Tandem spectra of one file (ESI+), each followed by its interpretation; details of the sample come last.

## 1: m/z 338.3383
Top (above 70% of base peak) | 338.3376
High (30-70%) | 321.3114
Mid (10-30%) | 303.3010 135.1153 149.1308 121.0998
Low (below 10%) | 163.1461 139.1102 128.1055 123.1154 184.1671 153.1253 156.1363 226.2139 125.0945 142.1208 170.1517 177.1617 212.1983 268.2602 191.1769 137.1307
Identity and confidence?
Tentatively the lipid FA 22:1 amide (C22H43NO, [M+H]+). Estimated probability 0.54. Retention 673 s.

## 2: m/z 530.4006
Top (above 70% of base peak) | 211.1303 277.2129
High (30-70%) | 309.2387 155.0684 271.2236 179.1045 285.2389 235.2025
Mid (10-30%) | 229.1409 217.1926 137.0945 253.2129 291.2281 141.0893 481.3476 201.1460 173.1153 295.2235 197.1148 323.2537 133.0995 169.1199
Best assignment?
Ion formula probably C29H56NO7+. A better scan would help confirm this. Estimated probability 0.65. Retention 674 s.

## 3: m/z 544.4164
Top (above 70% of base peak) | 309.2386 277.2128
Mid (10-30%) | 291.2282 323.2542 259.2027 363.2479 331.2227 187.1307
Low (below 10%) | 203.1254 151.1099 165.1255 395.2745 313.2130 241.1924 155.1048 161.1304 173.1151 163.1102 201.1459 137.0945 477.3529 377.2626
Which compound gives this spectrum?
Likely formula C30H54O7 ([M+NH4]+, ion C30H58NO7+). Estimated probability 0.87. Retention 680 s.

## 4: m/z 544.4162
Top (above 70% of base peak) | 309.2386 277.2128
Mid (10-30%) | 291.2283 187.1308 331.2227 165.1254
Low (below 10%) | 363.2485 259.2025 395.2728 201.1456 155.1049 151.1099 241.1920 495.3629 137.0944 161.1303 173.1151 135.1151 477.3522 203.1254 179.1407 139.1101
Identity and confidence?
Likely formula C30H54O7 ([M+NH4]+, ion C30H58NO7+). Estimated probability 0.87. Retention 687 s.

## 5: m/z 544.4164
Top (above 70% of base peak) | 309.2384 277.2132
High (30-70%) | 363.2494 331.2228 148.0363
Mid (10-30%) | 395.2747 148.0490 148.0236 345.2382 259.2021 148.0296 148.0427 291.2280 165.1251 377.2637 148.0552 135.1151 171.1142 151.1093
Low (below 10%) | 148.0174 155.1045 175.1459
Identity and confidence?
Ion formula probably C30H58NO7+. A better scan would help confirm this. Estimated probability 0.75. Retention 694 s.

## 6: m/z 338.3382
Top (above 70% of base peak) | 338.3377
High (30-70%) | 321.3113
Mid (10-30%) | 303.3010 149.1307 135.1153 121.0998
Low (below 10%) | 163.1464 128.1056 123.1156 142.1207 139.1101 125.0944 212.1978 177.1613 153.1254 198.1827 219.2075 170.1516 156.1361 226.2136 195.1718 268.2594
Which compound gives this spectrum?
Tentatively the lipid FA 22:1 amide (C22H43NO, [M+H]+). Estimated probability 0.54. Retention 699 s.

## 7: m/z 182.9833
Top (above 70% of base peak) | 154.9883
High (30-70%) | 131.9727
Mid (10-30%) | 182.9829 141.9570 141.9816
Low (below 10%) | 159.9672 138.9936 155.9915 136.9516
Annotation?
Reads as inorganic or metal-containing ion. Estimated probability 0.80. Retention 704 s.

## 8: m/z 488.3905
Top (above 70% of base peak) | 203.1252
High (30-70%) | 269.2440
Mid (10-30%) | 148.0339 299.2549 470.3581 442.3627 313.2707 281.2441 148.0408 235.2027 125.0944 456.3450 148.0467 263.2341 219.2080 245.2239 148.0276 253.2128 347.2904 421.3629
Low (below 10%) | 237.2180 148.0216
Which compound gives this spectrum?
Likely formula C27H50O6 ([M+NH4]+, ion C27H54NO6+). A better scan would help confirm this. Estimated probability 0.83. Retention 704 s.

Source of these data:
Listed for the study as a whole: Synechococcus, environmental samples
MS platform: Orbitrap Fusion
Preparation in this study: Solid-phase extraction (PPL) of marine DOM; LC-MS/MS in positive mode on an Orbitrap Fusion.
Study design: Interlaboratory comparison of LC-MS analysis of marine dissolved organic matter and algal extracts. Samples include an algal extract, a marine DOM sample and dilutions of the algal extract in the marine DOM matrix, measured in positive mode.
Method: positive mode MS2, Orbitrap Fusion
Material: algal extract diluted in marine DOM
Project: DOM Interlab-LCMS 2021 - lab20
Keywords: DOM, Inter-Lab study
